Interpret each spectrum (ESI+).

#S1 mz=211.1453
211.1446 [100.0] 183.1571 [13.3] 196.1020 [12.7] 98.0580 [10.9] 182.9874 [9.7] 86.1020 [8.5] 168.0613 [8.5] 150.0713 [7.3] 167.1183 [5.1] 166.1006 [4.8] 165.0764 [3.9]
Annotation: Composition C11H19N2O2+; not identified further. This scan alone may not settle the call. tR 390 s.

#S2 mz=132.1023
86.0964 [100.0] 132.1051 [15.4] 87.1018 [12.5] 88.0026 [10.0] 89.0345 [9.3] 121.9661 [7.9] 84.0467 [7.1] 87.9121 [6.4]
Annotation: C6H14NO2+; most likely C6H13NO2 as [M+H]+. No structure assigned. Likely class: Carboxylic acids and derivatives. This scan alone may not settle the call. tR 394 s.
Peak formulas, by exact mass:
  m/z 86.0964 C5H12N+ loss of CH2O2
Ranked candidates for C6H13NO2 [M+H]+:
  Leucine, CC(C)CC(N)C(=O)O, p=23%
  something else, p=77%

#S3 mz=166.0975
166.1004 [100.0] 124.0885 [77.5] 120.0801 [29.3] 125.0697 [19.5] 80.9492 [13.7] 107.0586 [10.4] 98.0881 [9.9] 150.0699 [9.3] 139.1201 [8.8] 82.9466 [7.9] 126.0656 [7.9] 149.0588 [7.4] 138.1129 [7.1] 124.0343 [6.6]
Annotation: Candidate ion formulas, none certain: C8H12N3O+ 0.49. Fragments with one fitting formula: 126.0656 C5H8N3O+, 120.0801 C8H10N+. Commonly read as 120.0801 (phenylalanine immonium), though other structures fit. tR 407 s.

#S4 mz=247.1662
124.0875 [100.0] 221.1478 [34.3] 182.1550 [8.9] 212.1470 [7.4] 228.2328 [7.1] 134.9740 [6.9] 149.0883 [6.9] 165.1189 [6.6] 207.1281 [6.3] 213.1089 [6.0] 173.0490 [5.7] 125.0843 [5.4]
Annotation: Composition C12H19N6+; not identified further. This scan alone may not settle the call. tR 422 s.
Peak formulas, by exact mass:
  m/z 124.0875 C6H10N3+ loss of C6H9N3

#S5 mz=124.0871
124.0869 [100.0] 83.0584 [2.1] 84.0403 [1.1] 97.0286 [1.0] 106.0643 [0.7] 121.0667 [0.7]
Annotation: Ion formula probably C6H10N3+. tR 424 s.

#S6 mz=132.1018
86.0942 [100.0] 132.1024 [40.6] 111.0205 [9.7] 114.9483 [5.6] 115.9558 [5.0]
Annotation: Ion formula probably C6H14NO2+. tR 427 s.

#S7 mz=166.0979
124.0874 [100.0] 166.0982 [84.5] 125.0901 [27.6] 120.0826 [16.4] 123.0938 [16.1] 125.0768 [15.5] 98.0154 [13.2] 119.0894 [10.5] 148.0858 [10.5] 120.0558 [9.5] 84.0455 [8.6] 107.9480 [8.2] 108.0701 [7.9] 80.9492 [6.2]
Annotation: Composition C8H12N3O+; not identified further. This scan alone may not settle the call. tR 441 s.

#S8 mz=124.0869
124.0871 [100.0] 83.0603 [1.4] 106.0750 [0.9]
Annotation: Composition C6H10N3+; not identified further. This scan alone may not settle the call. tR 445 s.
Peak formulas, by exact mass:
  m/z 124.0871 C6H10N3+ (precursor)
  m/z 83.0603 C4H7N2+ loss of C2H3N

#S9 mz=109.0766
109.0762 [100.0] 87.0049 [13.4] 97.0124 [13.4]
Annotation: Ion formula probably C6H9N2+. Possibly formed in the source. tR 451 s.

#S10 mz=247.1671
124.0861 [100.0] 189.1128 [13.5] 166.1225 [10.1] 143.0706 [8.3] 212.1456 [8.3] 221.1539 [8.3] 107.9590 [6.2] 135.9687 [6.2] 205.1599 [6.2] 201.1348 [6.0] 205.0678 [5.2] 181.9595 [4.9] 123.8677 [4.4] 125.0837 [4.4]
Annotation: Ion formula probably C12H19N6+. This scan alone may not settle the call. tR 453 s.
Peak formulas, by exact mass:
  m/z 189.1128 C10H13N4+ loss of C2H6N2
  m/z 166.1225 C8H14N4+•
  m/z 124.0861 C6H10N3+ loss of C6H9N3

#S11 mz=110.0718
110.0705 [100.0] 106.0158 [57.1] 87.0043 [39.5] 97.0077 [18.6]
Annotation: Ion formula probably C5H8N3+. This scan alone may not settle the call. tR 467 s.

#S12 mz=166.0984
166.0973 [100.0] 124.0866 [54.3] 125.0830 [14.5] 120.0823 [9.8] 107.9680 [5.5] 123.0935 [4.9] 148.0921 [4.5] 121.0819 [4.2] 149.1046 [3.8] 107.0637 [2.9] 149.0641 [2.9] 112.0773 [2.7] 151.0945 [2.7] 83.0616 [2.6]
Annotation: C8H12N3O+; most likely C8H11N3O as [M+H]+. No structure assigned. This scan alone may not settle the call. tR 471 s.
Peak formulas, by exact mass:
  m/z 166.0973 C8H12N3O+ (precursor)
  m/z 124.0866 C6H10N3+ loss of C2H2O

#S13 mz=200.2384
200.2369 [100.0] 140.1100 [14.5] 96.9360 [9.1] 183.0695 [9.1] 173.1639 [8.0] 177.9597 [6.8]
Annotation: Ion formula probably C13H30N+. This scan alone may not settle the call. tR 482 s.

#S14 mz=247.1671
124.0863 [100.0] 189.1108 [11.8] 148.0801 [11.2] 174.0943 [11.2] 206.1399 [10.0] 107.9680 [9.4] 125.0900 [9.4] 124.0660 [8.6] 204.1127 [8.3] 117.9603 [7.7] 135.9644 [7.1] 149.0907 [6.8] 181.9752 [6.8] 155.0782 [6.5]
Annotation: Composition C12H19N6+; not identified further. This scan alone may not settle the call. tR 487 s.
Peak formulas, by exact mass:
  m/z 206.1399 C10H16N5+ loss of C2H3N
  m/z 124.0863 C6H10N3+ loss of C6H9N3

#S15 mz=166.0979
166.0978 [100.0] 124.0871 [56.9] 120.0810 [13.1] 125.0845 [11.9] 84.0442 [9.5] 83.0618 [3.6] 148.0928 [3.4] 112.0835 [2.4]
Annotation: C8H12N3O+; most likely C8H11N3O as [M+H]+. No structure assigned. tR 505 s.
Peak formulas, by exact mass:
  m/z 166.0978 C8H12N3O+ (precursor)
  m/z 124.0871 C6H10N3+ loss of C2H2O
  m/z 84.0442 C4H6NO+ loss of C4H6N2

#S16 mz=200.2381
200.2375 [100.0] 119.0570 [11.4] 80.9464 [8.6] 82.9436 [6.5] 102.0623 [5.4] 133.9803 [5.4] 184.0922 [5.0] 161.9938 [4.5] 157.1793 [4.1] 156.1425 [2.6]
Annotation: Ion formula probably C13H30N+. tR 515 s.

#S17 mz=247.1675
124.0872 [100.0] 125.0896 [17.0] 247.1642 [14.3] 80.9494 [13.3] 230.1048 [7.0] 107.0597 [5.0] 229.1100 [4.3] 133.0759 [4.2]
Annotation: Ion formula probably C12H19N6+. This scan alone may not settle the call. tR 518 s.
Peak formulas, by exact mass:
  m/z 247.1642 C12H19N6+ (precursor)
  m/z 133.0759 C8H9N2+ loss of C4H10N4
  m/z 124.0872 C6H10N3+ loss of C6H9N3
  m/z 107.0597 C6H7N2+ loss of C6H12N4

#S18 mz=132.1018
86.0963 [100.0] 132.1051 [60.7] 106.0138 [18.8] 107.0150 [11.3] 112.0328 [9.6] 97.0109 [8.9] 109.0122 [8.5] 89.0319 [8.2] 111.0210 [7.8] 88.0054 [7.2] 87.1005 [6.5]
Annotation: Candidate ion formulas, none certain: C6H14NO2+ 0.12. Neutral losses: CH2O2 to 86.0963. Fragments with one fitting formula: 86.0963 C5H12N+. Commonly read as 86.0963 (leucine or isoleucine immonium), though other structures fit. tR 522 s.

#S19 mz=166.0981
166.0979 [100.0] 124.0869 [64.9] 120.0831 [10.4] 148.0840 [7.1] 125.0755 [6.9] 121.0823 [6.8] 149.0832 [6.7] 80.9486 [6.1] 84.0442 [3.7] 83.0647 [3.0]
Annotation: C8H12N3O+; most likely C8H11N3O as [M+H]+. No structure assigned. This scan alone may not settle the call. tR 537 s.
Peak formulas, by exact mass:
  m/z 166.0979 C8H12N3O+ (precursor)
  m/z 124.0869 C6H10N3+ loss of C2H2O
  m/z 84.0442 C4H6NO+ loss of C4H6N2
Ranked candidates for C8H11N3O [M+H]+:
  N-(2,5-dimethylpyrimidin-4-yl)acetamide, CC(=O)Nc1nc(C)ncc1C (in silico), p=7%
  N-(4,6-dimethylpyrimidin-2-yl)acetamide, CC(=O)Nc1nc(C)cc(C)n1, p=3%
  something else, p=90%

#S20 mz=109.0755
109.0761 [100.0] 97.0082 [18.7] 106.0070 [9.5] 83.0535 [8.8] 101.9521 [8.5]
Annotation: Composition C6H9N2+; not identified further. This scan alone may not settle the call. tR 540 s.

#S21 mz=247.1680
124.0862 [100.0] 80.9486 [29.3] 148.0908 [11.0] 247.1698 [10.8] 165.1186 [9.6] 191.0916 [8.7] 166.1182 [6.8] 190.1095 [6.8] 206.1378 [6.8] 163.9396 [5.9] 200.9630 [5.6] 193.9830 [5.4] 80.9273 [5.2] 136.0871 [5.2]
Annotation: Ion formula probably C12H19N6+. This scan alone may not settle the call. tR 552 s.
Peak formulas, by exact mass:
  m/z 190.1095 C9H12N5+ loss of C3H7N
  m/z 136.0871 C7H10N3+ loss of C5H9N3
  m/z 124.0862 C6H10N3+ loss of C6H9N3

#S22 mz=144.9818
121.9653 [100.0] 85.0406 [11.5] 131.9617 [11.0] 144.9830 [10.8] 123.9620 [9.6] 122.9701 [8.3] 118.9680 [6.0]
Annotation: Reads as inorganic or metal-containing ion. tR 556 s.

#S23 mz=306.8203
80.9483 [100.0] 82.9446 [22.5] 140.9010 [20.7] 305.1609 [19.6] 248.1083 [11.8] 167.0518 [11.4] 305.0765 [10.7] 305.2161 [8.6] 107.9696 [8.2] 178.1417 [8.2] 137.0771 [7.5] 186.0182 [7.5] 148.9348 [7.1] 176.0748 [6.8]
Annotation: Reads as inorganic or metal-containing ion. This scan alone may not settle the call. tR 558 s.

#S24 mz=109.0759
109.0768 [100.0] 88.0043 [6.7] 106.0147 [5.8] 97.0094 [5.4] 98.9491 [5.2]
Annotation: Ion formula probably C6H9N2+. This scan alone may not settle the call. tR 562 s.

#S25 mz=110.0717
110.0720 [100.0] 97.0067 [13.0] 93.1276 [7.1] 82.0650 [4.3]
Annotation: Ion formula probably C5H8N3+. tR 564 s.

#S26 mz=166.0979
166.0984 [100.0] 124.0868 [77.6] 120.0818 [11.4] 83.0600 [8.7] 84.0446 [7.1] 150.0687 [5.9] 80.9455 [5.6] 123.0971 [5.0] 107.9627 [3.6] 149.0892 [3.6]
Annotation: C8H12N3O+; most likely C8H11N3O as [M+H]+. No structure assigned. This scan alone may not settle the call. tR 568 s.
Peak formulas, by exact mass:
  m/z 166.0984 C8H12N3O+ (precursor)
  m/z 124.0868 C6H10N3+ loss of C2H2O
  m/z 84.0446 C4H6NO+ loss of C4H6N2
  m/z 83.0600 C4H7N2+ loss of C4H5NO
Ranked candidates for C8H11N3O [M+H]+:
  N-(2,4-diaminophenyl)acetamide, CC(=O)Nc1ccc(N)cc1N, p=10%
  something else, p=90%

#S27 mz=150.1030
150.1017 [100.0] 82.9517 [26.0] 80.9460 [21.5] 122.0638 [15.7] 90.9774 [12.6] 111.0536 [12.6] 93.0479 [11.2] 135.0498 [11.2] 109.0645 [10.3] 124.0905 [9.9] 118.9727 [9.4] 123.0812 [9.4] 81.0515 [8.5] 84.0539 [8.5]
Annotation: Ion formula probably C8H12N3+. This scan alone may not settle the call. tR 596 s.

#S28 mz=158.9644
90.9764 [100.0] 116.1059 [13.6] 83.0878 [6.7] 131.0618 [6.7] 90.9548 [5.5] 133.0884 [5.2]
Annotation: Likely salt cluster ion: C2H2O4Na3+. This scan alone may not settle the call. tR 597 s.

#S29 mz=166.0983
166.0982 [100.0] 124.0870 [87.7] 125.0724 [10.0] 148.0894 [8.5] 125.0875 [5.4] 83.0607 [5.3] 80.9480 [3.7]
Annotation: C8H12N3O+; most likely C8H11N3O as [M+H]+. No structure assigned. This scan alone may not settle the call. tR 599 s.
Peak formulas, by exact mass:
  m/z 166.0982 C8H12N3O+ (precursor)
  m/z 124.0870 C6H10N3+ loss of C2H2O
  m/z 83.0607 C4H7N2+ loss of C4H5NO

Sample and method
Instrument: maXis 4G
Method: direct injection, maXis 4G
Run type: blank
Data set: AMG Bloom Attack untreated supernatant
